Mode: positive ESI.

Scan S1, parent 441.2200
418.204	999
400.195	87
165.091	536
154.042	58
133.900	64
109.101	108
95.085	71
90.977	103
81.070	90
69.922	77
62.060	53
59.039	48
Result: Low-mass fragments fit 109.101 C8H13+, 95.085 C7H11+, 81.070 C6H9+, 62.060 C2H8NO+. Observed at 7.9 min.

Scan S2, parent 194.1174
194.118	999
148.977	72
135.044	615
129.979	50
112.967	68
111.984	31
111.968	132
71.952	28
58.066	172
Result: Ion C11H16NO2+, likely [M]+ of C11H16NO2; structure open. Estimated probability 0.75. Observed at 7.9 min.
Peaks: m/z 194.118 C11H16NO2+ precursor; m/z 135.044 C8H7O2+ (C3H9N lost); m/z 58.066 C3H8N+
Structure candidates for C11H16NO2 [M]+, most likely first: 0.53 (4-carboxyphenyl)methyl-trimethylazanium, C[N+](C)(C)Cc1ccc(C(=O)O)cc1; 0.47 none of these

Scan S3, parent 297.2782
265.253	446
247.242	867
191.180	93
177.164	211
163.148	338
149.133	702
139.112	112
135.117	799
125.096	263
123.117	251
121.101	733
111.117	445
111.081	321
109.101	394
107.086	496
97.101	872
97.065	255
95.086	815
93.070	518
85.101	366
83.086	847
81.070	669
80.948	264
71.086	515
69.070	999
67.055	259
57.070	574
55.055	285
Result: Tentatively the lipid FA 18:1 methyl ester (C19H36O2, [M+H]+). Estimated probability 0.65. Observed at 8.0 min.
Peaks: m/z 265.253 C18H33O+ (CH4O lost); m/z 247.242 C18H31+ (CH6O2 lost); m/z 163.148 C12H19+; m/z 149.133 C11H17+; m/z 139.112 C9H15O+; m/z 135.117 C10H15+; m/z 125.096 C8H13O+; m/z 123.117 C9H15+; m/z 121.101 C9H13+; m/z 111.117 C8H15+; m/z 111.081 C7H11O+; m/z 109.101 C8H13+; m/z 107.086 C8H11+; m/z 97.101 C7H13+; m/z 97.065 C6H9O+; m/z 95.086 C7H11+; m/z 93.070 C7H9+; m/z 85.101 C6H13+; m/z 83.086 C6H11+; m/z 81.070 C6H9+; m/z 71.086 C5H11+; m/z 69.070 C5H9+; m/z 67.055 C5H7+; m/z 57.070 C4H9+; m/z 55.055 C4H7+

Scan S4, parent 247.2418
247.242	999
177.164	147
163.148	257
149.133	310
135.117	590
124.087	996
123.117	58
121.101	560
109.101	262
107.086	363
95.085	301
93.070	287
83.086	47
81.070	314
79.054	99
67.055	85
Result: Ion formula C18H31+; adduct and structure open. Estimated probability 1.00. Observed at 8.0 min.
Peaks: m/z 247.242 C18H31+ precursor; m/z 177.164 C13H21+ (C5H10 lost); m/z 163.148 C12H19+ (C6H12 lost); m/z 149.133 C11H17+ (C7H14 lost); m/z 135.117 C10H15+; m/z 123.117 C9H15+; m/z 121.101 C9H13+; m/z 109.101 C8H13+; m/z 107.086 C8H11+; m/z 95.085 C7H11+; m/z 93.070 C7H9+; m/z 83.086 C6H11+; m/z 81.070 C6H9+; m/z 79.054 C6H7+; m/z 67.055 C5H7+

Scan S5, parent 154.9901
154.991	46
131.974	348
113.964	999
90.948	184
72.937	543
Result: Reads as inorganic or metal-containing ion. Estimated probability 0.80. Observed at 8.0 min.

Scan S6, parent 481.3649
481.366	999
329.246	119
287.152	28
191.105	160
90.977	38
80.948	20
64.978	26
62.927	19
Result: Tentative composition C30H50NaO3+. This scan alone may not settle the call. Estimated probability 0.69. Observed at 8.0 min.
Peaks: m/z 481.366 C30H50NaO3+ precursor; m/z 191.105 C10H16NaO2+

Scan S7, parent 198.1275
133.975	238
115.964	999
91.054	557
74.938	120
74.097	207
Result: Ion formula C14H16N+; adduct and structure open. Much of the strong signal is not assigned to this ion. Observed at 8.0 min.

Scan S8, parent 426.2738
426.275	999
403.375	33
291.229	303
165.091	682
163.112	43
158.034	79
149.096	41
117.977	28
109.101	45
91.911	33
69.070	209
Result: Low-mass fragments fit 163.112 C11H15O+, 149.096 C10H13O+, 109.101 C8H13+, 69.070 C5H9+. Observed at 8.1 min.

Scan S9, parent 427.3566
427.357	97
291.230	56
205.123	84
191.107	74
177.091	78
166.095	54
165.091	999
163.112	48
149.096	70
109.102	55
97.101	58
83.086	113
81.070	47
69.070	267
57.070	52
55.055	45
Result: Tentatively CC(C)=CCCC(C)=CCCC(C)CCCC1(C)CCc2c(C)c(O)c(C)c(C)c2O1 or a related isomer (C29H46O2, [M+H]+). Class: Prenol lipids. Estimated probability 0.52. Observed at 8.1 min.
Peaks: m/z 427.357 C29H47O2+ precursor; m/z 205.123 C13H17O2+; m/z 191.107 C12H15O2+; m/z 177.091 C11H13O2+; m/z 165.091 C10H13O2+; m/z 163.112 C11H15O+; m/z 149.096 C10H13O+; m/z 109.102 C8H13+; m/z 97.101 C7H13+; m/z 83.086 C6H11+; m/z 81.070 C6H9+; m/z 69.070 C5H9+; m/z 57.070 C4H9+; m/z 55.055 C4H7+
Structure candidates for C29H46O2 [M+H]+, most likely first: 0.41 CC(C)=CCCC(C)=CCCC(C)CCCC1(C)CCc2c(C)c(O)c(C)c(C)c2O1; 0.59 none of these

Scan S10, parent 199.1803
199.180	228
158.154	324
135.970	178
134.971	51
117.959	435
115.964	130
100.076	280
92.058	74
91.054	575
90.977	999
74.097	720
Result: Tentative composition C11H23N2O+. Class: Organic carbonic acids and derivatives. Estimated probability 0.61. Observed at 8.1 min.
Peaks: m/z 199.180 C11H23N2O+ precursor; m/z 158.154 C9H20NO+ (C2H3N lost); m/z 100.076 C5H10NO+ (C6H13N lost); m/z 91.054 C7H7+; m/z 74.097 C4H12N+

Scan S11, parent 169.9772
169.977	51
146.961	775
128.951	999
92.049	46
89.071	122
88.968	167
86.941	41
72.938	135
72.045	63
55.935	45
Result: Reads as inorganic or metal-containing ion. Estimated probability 0.80. Observed at 8.1 min.

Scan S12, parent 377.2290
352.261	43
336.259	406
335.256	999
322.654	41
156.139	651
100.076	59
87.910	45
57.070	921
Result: Low-mass fragments fit 156.139 C9H18NO+, 100.076 C5H10NO+, 57.070 C4H9+. Observed at 8.1 min.

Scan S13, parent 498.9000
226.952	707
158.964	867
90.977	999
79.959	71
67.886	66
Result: Reads as salt cluster ion (C7H3O10F6Na6+). Estimated probability 0.96. Observed at 8.2 min.

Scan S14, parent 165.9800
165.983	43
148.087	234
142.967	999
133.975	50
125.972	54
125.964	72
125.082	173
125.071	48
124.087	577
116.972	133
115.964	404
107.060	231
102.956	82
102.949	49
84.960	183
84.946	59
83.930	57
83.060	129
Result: Reads as inorganic or metal-containing ion. This scan alone may not settle the call. Estimated probability 0.78. Observed at 8.3 min.

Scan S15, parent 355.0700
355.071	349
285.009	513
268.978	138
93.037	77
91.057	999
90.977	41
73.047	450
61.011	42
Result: Reads as siloxane background ion. Estimated probability 0.95. Observed at 8.3 min.

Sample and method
Species: Rattus norvegicus
Acquired on: Q Exactive
Preparation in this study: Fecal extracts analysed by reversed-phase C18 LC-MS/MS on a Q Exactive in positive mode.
Treatment: prebiotic diet
Setting: chronic disruption of rhythms
Material: feces
Dataset: ONR Primary - Rat - fecal
Repository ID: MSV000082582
